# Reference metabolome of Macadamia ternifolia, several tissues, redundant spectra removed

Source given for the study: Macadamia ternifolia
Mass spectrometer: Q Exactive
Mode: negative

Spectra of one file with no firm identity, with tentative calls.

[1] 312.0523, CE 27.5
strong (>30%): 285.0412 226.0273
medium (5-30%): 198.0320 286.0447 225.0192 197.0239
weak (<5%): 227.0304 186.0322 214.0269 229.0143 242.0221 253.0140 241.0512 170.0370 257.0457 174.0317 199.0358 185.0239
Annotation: Tentative formulas, best first: C16H10NO6-, score 0.42. Losses from the precursor: HCN to 285.0412.

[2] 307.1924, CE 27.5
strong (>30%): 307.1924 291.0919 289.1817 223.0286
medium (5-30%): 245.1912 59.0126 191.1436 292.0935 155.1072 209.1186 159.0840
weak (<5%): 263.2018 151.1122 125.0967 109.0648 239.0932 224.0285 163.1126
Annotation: Composition C18H27O4-; not identified further.

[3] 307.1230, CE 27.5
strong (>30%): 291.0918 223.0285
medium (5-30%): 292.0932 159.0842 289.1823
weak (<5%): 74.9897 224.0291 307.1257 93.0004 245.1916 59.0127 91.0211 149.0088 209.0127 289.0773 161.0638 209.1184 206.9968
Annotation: Tentative formulas, best first: C13H23O6S-, score 0.09.

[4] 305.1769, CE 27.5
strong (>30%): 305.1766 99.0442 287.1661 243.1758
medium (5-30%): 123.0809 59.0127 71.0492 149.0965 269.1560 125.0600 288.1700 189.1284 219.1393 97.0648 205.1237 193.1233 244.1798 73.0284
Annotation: Fragments: 287.1661 C18H23O3-, 269.1560 C18H21O2-, 243.1758 C17H23O-, 189.1284 C13H17O-, 149.0965 C10H13O-, 123.0809 C8H11O-. Composition C18H25O4-; not identified further.

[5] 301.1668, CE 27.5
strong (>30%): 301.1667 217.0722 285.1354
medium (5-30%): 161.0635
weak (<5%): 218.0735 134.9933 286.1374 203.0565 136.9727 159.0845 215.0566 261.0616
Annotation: Tentative formulas, best first: C15H25O6-, score 0.46.

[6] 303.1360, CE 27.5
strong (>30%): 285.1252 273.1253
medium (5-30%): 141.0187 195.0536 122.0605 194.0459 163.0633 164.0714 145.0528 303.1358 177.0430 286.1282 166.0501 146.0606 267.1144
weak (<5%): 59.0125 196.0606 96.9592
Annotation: Main product ions: 285.1252 C16H17N2O3-, 273.1253 C15H17N2O3-. Likely formula C16H20N2O4 ([M-H]-, ion C16H19N2O4-).

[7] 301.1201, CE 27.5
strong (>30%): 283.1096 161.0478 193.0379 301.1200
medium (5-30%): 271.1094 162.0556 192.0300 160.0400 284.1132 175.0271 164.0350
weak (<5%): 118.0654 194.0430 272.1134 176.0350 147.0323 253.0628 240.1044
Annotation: Fragments: 283.1096 C16H15N2O3-, 271.1094 C15H15N2O3-, 192.0300 C9H6NO4-, 162.0556 C9H8NO2-. Best ion formula, uncertain: C16H17N2O4-.
Structure candidates for C16H18N2O4 [M-H]-, most likely first: Cc1ncc(CO)c(C2NCCc3cc(O)c(O)cc32)c1O: 0.16; something else: 0.84

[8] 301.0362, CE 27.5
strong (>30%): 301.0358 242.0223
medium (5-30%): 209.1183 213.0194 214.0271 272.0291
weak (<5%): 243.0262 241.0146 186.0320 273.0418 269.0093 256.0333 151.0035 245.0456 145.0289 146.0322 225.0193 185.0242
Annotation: Likely formula C15H10O7 ([M-H]-, ion C15H9O7-).

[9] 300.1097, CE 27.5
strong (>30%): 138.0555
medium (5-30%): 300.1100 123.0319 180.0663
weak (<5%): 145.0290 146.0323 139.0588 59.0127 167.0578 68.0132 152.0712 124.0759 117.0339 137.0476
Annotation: Unknown.

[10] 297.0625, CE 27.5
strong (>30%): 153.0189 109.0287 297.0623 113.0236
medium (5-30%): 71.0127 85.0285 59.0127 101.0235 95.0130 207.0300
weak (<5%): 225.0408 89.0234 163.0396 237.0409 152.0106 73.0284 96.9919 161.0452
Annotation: Assigned ions: 225.0408 C10H9O6-, 207.0300 C10H7O5-, 163.0396 C9H7O3-, 153.0189 C7H5O4-. Best ion formula, uncertain: C13H13O8-.

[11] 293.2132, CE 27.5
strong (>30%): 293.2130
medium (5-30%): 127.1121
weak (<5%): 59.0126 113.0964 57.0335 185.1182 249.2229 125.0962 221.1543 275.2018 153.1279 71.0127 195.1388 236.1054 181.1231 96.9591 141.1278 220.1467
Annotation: Peaks explained: 249.2229 C17H29O-, 221.1543 C14H21O2-, 185.1182 C10H17O3-, 127.1121 C8H15O-. Best ion formula, uncertain: C18H29O3-.

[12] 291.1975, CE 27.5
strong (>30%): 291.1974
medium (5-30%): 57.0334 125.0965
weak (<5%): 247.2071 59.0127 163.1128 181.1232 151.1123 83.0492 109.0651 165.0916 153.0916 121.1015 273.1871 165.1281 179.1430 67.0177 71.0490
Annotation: Losses from the precursor: CO2 to 247.2071. Low-mass fragments fit 163.1128 C11H15O-.

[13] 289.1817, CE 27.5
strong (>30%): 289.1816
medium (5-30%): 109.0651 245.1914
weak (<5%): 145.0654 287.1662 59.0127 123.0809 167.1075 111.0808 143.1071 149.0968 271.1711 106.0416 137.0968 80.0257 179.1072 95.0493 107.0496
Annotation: Losses from the precursor: H2O to 271.1711, CO2 to 245.1914. Low-mass fragments fit 80.0257 C3H2N3-.

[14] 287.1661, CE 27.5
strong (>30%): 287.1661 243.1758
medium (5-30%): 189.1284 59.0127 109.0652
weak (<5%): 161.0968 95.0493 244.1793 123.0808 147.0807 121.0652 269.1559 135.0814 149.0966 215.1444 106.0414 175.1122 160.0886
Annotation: Tentative formulas, best first: C18H23O3-, score 0.86. Top candidate: [M-H]- of C18H24O3. Assuming C18H23O3-: fragments: 243.1758 C17H23O-, 189.1284 C13H17O-, 161.0968 C11H13O-, 123.0808 C8H11O-, 121.0652 C8H9O-, 109.0652 C7H9O-. Losses from the precursor: CO2 to 243.1758.

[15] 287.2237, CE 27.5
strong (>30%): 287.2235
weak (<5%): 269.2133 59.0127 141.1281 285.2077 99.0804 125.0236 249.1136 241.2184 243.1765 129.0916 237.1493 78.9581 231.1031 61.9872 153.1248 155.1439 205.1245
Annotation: Losses from the precursor: H2O to 269.2133, CH2O2 to 241.2184.

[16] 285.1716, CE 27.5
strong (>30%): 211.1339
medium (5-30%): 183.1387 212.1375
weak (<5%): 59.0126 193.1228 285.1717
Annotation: Fragments: 211.1339 C12H19O3-, 183.1387 C11H19O2-. Best ion formula, uncertain: C15H25O5-.

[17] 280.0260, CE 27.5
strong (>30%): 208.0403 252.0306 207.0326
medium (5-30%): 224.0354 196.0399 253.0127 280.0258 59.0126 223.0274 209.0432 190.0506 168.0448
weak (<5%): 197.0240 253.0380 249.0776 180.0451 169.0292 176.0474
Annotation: Best ion formula, uncertain: C15H6NO5-.

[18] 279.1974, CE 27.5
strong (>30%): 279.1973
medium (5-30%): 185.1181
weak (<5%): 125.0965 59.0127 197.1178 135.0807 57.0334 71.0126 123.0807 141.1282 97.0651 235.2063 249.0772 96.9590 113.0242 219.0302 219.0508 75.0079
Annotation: Main product ions: 197.1178 C11H17O3-, 185.1181 C10H17O3-, 125.0965 C8H13O-. Tentatively the lipid FA 17:3;O (C17H28O3, [M-H]-).

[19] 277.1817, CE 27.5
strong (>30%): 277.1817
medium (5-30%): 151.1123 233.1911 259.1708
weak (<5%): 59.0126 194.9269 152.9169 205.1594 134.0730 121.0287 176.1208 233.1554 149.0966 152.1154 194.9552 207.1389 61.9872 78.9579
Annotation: Losses from the precursor: H2O to 259.1708, CO2 to 233.1911.

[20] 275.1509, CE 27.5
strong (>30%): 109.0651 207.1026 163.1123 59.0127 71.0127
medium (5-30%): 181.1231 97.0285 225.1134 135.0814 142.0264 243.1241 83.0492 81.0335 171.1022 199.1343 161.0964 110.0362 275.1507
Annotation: Losses from the precursor: CH4O to 243.1241. Low-mass fragments fit 110.0362 C4H4N3O-.

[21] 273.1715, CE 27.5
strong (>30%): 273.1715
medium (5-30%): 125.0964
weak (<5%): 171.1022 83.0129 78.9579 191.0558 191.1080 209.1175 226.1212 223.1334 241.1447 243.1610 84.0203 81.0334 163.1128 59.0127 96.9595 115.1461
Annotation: Losses from the precursor: CH2O to 243.1610, CH4O to 241.1447.

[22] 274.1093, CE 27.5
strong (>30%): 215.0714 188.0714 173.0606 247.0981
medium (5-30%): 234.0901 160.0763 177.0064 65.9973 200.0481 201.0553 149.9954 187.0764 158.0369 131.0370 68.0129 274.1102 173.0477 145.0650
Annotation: Losses from the precursor: HCN to 247.0981.

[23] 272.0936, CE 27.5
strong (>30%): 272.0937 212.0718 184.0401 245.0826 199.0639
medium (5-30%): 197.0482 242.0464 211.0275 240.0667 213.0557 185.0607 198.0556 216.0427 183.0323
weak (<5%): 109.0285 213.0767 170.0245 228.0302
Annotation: Main product ions: 245.0826 C14H13O4-, 212.0718 C13H10NO2-, 184.0401 C11H6NO2-. Best ion formula, uncertain: C15H14NO4-.

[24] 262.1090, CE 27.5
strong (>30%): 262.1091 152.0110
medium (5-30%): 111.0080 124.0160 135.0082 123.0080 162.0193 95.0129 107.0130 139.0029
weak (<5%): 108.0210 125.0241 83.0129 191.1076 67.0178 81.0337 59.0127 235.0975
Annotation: Assigned ions: 191.1076 C12H15O2-, 125.0241 C6H5O3-. Best ion formula, uncertain: C14H16NO4-.

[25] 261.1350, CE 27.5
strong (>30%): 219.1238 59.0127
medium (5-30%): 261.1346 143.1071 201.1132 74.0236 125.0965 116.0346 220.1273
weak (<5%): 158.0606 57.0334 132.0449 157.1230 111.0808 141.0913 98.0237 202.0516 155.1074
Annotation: Losses from the precursor: C2H2O to 219.1238, C2H4O2 to 201.1132.
